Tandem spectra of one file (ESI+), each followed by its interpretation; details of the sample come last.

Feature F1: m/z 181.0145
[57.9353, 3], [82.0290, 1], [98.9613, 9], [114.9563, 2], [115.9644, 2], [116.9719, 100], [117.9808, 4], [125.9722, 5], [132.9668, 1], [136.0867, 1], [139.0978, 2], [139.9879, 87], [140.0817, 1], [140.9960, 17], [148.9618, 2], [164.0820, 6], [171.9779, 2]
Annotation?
Likely inorganic or metal-containing ion. (p = 0.80). Retention time: 348 s.

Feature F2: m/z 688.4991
[55.0548, 10] [C4H7+], [57.0340, 12] [C3H5O+], [57.0704, 10] [C4H9+], [59.0497, 54] [C3H7O+], [71.0859, 10] [C5H11+], [81.0701, 10] [C6H9+], [83.0857, 14] [C6H11+], [87.0442, 13] [C4H7O2+], [97.1013, 40] [C7H13+], [107.0856, 12] [C8H11+], [117.0913, 13] [C6H13O2+], [125.0962, 58] [C8H13O+], [171.1019, 12] [C9H15O3+], [189.1123, 51] [C9H17O4+], [227.1281, 100] [C12H19O4+], [397.2220, 37], [415.2337, 30] [C21H35O8+], [483.3678, 27] [C28H51O6+]
Identity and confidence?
Ion formula probably C37H70NO10+. Retention time: 332 s.

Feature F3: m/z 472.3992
[67.0546, 5] [C5H7+], [83.9400, 4], [93.0700, 20] [C7H9+], [95.0492, 97] [C6H7O+], [95.0853, 6] [C7H11+], [96.0529, 6], [97.1016, 5] [C7H13+], [103.8631, 4], [109.1013, 7] [C8H13+], [111.0806, 72] [C7H11O+], [112.0834, 4], [115.9654, 4], [135.0801, 41] [C9H11O+], [153.0910, 100] [C9H13O2+], [313.8452, 5], [318.9871, 6]
Which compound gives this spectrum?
Ion formula probably C27H54NO5+. A better scan would help confirm this. (p = 0.78). Retention time: 342 s.

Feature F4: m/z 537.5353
[57.0704, 2], [71.0858, 2], [85.1013, 2], [89.0599, 2], [133.0862, 1], [254.2481, 1], [281.2947, 31] [C18H37N2+], [282.2782, 100] [C18H36NO+], [283.2821, 18], [299.3050, 23] [C18H39N2O+], [300.3083, 4], [310.3092, 1], [537.5356, 4] [precursor]
What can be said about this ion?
Tentatively N-[2-(hexadecanoylamino)ethyl]hexadecanamide, CCCCCCCCCCCCCCCC(=O)NCCNC(=O)CCCCCCCCCCCCCCC or a related isomer (C34H68N2O2, [M+H]+). Class: Fatty Acyls. (p = 0.68). Retention time: 323 s.
Possible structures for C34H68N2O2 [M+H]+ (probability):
N-[2-(hexadecanoylamino)ethyl]hexadecanamide, CCCCCCCCCCCCCCCC(=O)NCCNC(=O)CCCCCCCCCCCCCCC (68%)
none of these (32%)

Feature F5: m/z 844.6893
[57.0704, 34] [C4H9+], [60.0449, 100] [C2H6NO+], [69.0703, 12] [C5H9+], [71.0859, 29] [C5H11+], [81.0701, 18] [C6H9+], [85.1012, 20] [C6H13+], [89.0597, 22], [95.0856, 22] [C7H11+], [119.0856, 12] [C9H11+], [133.0858, 11], [262.2527, 69] [C18H32N+], [263.2362, 11] [C18H31O+], [280.2631, 63] [C18H34NO+], [281.2661, 11], [298.2727, 26] [C18H36NO2+], [664.6239, 59] [C42H82NO4+], [665.6252, 22], [682.6326, 12] [C42H84NO5+]
Identity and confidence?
Tentatively the lipid HexCer 42:1;O4 (C48H93NO10, [M+H]+). (p = 0.62). Retention time: 338 s.

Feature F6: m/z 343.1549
[80.9480, 2], [89.0599, 4], [105.0336, 70] [C7H5O+], [106.0369, 5], [107.9665, 1], [133.0861, 3], [163.0755, 100] [C10H11O2+], [164.0788, 12], [327.1999, 2]
Which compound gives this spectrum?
Tentatively Di(propylene glycol) dibenzoate, CC(COCC(C)OC(=O)c1ccccc1)OC(=O)c1ccccc1 (C20H22O5, [M+H]+). Class: Benzene and substituted derivatives. (p = 0.61). Retention time: 325 s.
Possible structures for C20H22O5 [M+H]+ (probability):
Di(propylene glycol) dibenzoate, CC(COCC(C)OC(=O)c1ccccc1)OC(=O)c1ccccc1 (61%)
2-(2-benzoyloxypropoxy)propyl benzoate, CC(COC(=O)c1ccccc1)OCC(C)OC(=O)c1ccccc1 (11%)
3-(3-benzoyloxypropoxy)propyl benzoate, O=C(OCCCOCCCOC(=O)c1ccccc1)c1ccccc1 (10%)
2-(1-benzoyloxypropan-2-yloxy)propyl benzoate, CC(COC(=O)c1ccccc1)OC(C)COC(=O)c1ccccc1 (9%)
none of these (9%)

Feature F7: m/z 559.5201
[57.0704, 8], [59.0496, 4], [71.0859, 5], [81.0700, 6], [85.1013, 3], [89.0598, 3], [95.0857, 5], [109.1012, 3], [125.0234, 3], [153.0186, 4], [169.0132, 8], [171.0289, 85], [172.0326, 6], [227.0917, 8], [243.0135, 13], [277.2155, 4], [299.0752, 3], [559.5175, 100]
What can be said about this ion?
Ion formula probably C34H68N2NaO2+. This ion alone may not settle the call. Retention time: 324 s.

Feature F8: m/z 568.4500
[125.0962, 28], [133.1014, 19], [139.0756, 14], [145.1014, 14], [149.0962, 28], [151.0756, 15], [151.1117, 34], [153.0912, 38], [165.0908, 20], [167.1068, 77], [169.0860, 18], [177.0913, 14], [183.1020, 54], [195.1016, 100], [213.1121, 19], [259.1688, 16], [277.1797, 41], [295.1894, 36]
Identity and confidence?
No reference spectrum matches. No confident formula. By mass alone: 145.1014 C11H13+, 133.1014 C10H13+, 125.0962 C8H13O+. Retention time: 349 s.

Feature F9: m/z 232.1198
[82.0653, 3], [83.0605, 50] [C4H7N2+], [87.0191, 7], [107.0605, 16] [C6H7N2+], [120.9487, 9], [123.9725, 18], [125.0708, 3], [130.0248, 22], [148.0869, 28] [C8H10N3+ loss of C3H4N2O], [149.0709, 6] [C8H9N2O+ loss of C3H5N3], [150.0663, 100] [C7H8N3O+ loss of C4H6N2], [151.0696, 7], [167.9623, 16], [173.0307, 15], [189.1135, 3], [190.0575, 3], [190.0969, 6] [C10H12N3O+ loss of CH2N2], [232.1203, 54] [precursor]
What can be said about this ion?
C11H14N5O+; most likely C11H13N5O as [M+H]+. No structure assigned. (p = 0.84). Retention time: 347 s.

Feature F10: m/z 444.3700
[57.0704, 5] [C4H9+], [69.0703, 4] [C5H9+], [71.0858, 4] [C5H11+], [81.0701, 4] [C6H9+], [83.0857, 4] [C6H11+], [93.0698, 6] [C7H9+], [95.0492, 100] [C6H7O+], [95.0857, 7] [C7H11+], [96.0524, 5], [97.1012, 4], [107.0857, 3], [109.1012, 4], [111.0805, 41] [C7H11O+], [113.0597, 11] [C6H9O2+], [123.0805, 6] [C8H11O+], [135.0804, 5] [C9H11O+], [153.0911, 43] [C9H13O2+], [427.3578, 8]
Identity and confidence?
Ion formula probably C25H50NO5+. (p = 0.69). Retention time: 324 s.

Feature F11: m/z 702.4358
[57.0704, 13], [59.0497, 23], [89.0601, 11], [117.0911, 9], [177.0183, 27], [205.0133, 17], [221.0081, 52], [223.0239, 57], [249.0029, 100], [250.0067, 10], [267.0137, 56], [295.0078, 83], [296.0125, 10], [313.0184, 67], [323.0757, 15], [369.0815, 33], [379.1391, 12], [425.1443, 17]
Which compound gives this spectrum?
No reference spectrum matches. Candidate ion formulas, none certain: C36H65NO10P+ (score 0.23, explains 100%). By mass alone: 89.0601 C4H9O2+, 59.0497 C3H7O+, 57.0704 C4H9+. Retention time: 337 s.

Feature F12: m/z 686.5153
[57.0341, 14] [C3H5O+], [57.0703, 28] [C4H9+], [59.0496, 100] [C3H7O+], [71.0857, 35] [C5H11+], [73.0286, 16] [C3H5O2+], [81.0701, 16] [C6H9+], [83.0855, 9] [C6H11+], [87.0441, 12] [C4H7O2+], [89.0596, 53], [95.0853, 11] [C7H11+], [101.0598, 50] [C5H9O2+], [109.1011, 10] [C8H13+], [111.0812, 9] [C7H11O+], [117.0911, 29] [C6H13O2+], [123.1169, 12] [C9H15+], [133.0856, 13], [227.1276, 12] [C12H19O4+], [340.3070, 9]
Identity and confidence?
Ion formula probably C38H72NO9+. Retention time: 346 s.

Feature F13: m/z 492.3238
[57.0704, 16] [C4H9+], [59.0496, 2], [71.0858, 3], [85.1012, 2], [89.0599, 3], [109.1014, 1], [133.0858, 2], [163.0751, 2], [251.0466, 45] [C12H12O4P+], [252.0494, 5], [307.1087, 57] [C16H20O4P+], [308.1125, 8], [363.1722, 100] [C20H28O4P+], [364.1756, 19], [419.2349, 44] [C24H36O4P+ loss of C4H11N], [420.2380, 10], [475.2968, 14] [C28H44O4P+ loss of NH3], [476.3002, 5]
Annotation?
Tentatively bis(2,4-ditert-butylphenyl) hydrogen phosphate, CC(C)(C)c1ccc(OP(=O)(O)Oc2ccc(C(C)(C)C)cc2C(C)(C)C)c(C(C)(C)C)c1 (C28H43O4P, [M+NH4]+). Class: Organic phosphoric acids and derivatives. (p = 0.64). Retention time: 327 s.
Possible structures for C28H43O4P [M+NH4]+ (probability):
bis(2,4-ditert-butylphenyl) hydrogen phosphate, CC(C)(C)c1ccc(OP(=O)(O)Oc2ccc(C(C)(C)C)cc2C(C)(C)C)c(C(C)(C)C)c1 (64%)
bis(2,6-ditert-butylphenyl) hydrogen phosphate, CC(C)(C)c1cccc(C(C)(C)C)c1OP(=O)(O)Oc1c(C(C)(C)C)cccc1C(C)(C)C (4%)
bis(3,5-ditert-butylphenyl) hydrogen phosphate, CC(C)(C)c1cc(OP(=O)(O)Oc2cc(C(C)(C)C)cc(C(C)(C)C)c2)cc(C(C)(C)C)c1 (3%)
none of these (29%)

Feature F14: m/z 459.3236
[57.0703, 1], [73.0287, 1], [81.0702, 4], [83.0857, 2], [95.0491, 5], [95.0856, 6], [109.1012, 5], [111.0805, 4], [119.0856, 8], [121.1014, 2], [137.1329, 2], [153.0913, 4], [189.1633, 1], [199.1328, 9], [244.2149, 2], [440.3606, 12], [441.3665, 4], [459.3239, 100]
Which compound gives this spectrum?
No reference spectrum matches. No confident formula. By mass alone: 137.1329 C10H17+, 121.1014 C9H13+, 119.0856 C9H11+, 109.1012 C8H13+, 95.0856 C7H11+, 83.0857 C6H11+, 81.0702 C6H9+, 73.0287 C3H5O2+, 57.0703 C4H9+. Retention time: 334 s.

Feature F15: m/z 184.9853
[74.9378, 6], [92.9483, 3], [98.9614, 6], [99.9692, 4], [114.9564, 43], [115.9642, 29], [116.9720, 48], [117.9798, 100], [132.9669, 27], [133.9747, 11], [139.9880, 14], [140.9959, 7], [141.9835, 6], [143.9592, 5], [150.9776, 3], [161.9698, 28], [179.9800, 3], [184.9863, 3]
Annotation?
Likely inorganic or metal-containing ion. (p = 0.80). Retention time: 339 s.

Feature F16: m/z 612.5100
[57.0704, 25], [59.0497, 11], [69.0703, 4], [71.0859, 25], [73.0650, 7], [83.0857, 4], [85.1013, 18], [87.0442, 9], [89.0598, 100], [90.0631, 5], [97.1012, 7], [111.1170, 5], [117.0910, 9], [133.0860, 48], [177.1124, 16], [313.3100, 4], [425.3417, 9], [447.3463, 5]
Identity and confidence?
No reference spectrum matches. No confident formula. By mass alone: 97.1012 C7H13+, 89.0598 C4H9O2+, 87.0442 C4H7O2+, 85.1013 C6H13+, 73.0650 C4H9O+, 71.0859 C5H11+, 59.0497 C3H7O+, 57.0704 C4H9+. Often a marker: 89.0598 (polyethylene glycol unit); isomers are possible. Retention time: 329 s.

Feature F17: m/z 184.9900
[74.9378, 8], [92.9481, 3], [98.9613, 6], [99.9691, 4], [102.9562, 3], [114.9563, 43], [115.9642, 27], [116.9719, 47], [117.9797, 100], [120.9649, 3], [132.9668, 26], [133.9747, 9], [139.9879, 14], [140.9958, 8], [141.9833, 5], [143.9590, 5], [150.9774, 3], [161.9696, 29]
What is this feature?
Likely inorganic or metal-containing ion. (p = 0.80). Retention time: 350 s.

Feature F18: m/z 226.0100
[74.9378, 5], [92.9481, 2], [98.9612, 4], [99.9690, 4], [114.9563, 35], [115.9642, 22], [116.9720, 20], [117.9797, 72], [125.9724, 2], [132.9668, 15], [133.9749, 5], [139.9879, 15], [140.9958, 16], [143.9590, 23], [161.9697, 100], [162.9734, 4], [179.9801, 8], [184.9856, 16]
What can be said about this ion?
Likely inorganic or metal-containing ion. (p = 0.80). Retention time: 345 s.

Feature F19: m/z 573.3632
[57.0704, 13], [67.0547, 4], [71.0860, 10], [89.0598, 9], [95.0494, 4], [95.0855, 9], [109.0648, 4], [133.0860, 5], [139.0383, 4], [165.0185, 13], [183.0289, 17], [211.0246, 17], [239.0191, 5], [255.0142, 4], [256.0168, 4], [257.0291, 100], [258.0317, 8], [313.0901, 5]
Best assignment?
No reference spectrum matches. No confident formula. By mass alone: 95.0855 C7H11+, 89.0598 C4H9O2+, 71.0860 C5H11+, 57.0704 C4H9+. Retention time: 326 s.

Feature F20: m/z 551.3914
[57.0704, 19] [C4H9+], [59.0496, 11] [C3H7O+], [69.0702, 7] [C5H9+], [71.0859, 16] [C5H11+], [81.0702, 3] [C6H9+], [83.0855, 3] [C6H11+], [85.1016, 14] [C6H13+], [87.0441, 3] [C4H7O2+], [89.0598, 13], [95.0851, 5] [C7H11+], [97.1010, 3] [C7H13+], [103.0756, 3] [C5H11O2+], [111.1171, 3] [C8H15+], [117.0911, 2] [C6H13O2+], [133.0861, 3], [211.0947, 11] [C9H16NaO4+], [267.1201, 2] [C12H20NaO5+], [551.3914, 100] [precursor]
Annotation?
Ion formula probably C30H56NaO7+. Retention time: 336 s.

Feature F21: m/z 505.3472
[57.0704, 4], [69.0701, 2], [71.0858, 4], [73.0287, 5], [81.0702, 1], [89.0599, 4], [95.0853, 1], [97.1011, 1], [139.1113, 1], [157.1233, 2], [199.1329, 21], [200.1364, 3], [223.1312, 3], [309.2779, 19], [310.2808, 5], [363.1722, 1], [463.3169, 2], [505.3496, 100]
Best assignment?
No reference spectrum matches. No confident formula. By mass alone: 157.1233 C9H17O2+, 97.1011 C7H13+, 95.0853 C7H11+, 89.0599 C4H9O2+, 81.0702 C6H9+, 73.0287 C3H5O2+, 71.0858 C5H11+, 69.0701 C5H9+, 57.0704 C4H9+. Often a marker: 89.0599 (polyethylene glycol unit); isomers are possible. Retention time: 331 s.

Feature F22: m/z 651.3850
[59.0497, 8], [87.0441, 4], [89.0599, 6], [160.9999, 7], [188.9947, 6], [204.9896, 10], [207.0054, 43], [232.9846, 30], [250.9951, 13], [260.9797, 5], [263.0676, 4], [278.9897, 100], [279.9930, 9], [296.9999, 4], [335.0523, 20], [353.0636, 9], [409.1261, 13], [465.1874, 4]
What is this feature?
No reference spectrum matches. Candidate ion formulas, none certain: C32H60O11P+ (score 0.09, explains 100%). By mass alone: 89.0599 C4H9O2+, 59.0497 C3H7O+. Retention time: 326 s.

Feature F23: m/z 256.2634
[55.0546, 7] [C4H7+], [57.0704, 5] [C4H9+], [67.0546, 4] [C5H7+], [69.0702, 9] [C5H9+], [70.0655, 10] [C4H8N+], [71.0859, 2] [C5H11+], [81.0702, 2] [C6H9+], [83.0856, 9] [C6H11+], [84.0810, 10] [C5H10N+], [85.1013, 2] [C6H13+], [89.0597, 13], [97.1012, 6] [C7H13+], [120.9870, 2], [133.0857, 8], [163.0754, 2], [238.2526, 2] [C16H32N+ loss of H2O], [239.1493, 8], [256.2633, 100] [precursor]
Annotation?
Ion formula probably C16H34NO+. (p = 0.79). Retention time: 327 s.

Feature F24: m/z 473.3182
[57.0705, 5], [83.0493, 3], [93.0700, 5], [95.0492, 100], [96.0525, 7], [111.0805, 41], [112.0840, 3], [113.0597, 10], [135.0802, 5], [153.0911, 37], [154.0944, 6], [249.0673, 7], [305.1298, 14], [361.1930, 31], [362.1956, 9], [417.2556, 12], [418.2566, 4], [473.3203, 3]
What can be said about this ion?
The ion is C29H46O3P+. A better scan would help confirm this. Retention time: 341 s.

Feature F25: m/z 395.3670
[57.0704, 29] [C4H9+], [69.0703, 26] [C5H9+], [71.0859, 28] [C5H11+], [81.0701, 65] [C6H9+], [83.0857, 18] [C6H11+], [85.1013, 24] [C6H13+], [89.0599, 17], [95.0855, 42] [C7H11+], [97.1012, 20] [C7H13+], [105.0698, 23] [C8H9+], [107.0857, 17] [C8H11+], [109.1014, 25] [C8H13+], [133.1012, 50] [C10H13+], [145.1012, 58] [C11H13+], [147.1168, 38] [C11H15+], [159.1171, 60] [C12H15+], [173.1325, 21] [C13H17+], [395.3680, 100] [precursor]
Best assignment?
C29H47+; most likely C29H50O2 as [M+H-2H2O]+. No structure assigned. Class: Steroids and steroid derivatives. (p = 0.86). Retention time: 348 s.

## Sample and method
Sample origin: Homo sapiens
MS platform: Q Exactive
Study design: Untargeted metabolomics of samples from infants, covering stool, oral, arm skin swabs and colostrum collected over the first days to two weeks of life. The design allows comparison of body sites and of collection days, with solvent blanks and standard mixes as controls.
Sample: time: day 1; method: C18 reverse phase, positive ESI, Q Exactive; material: arm skin swab; extract: ethanol-water (9:1)
MassIVE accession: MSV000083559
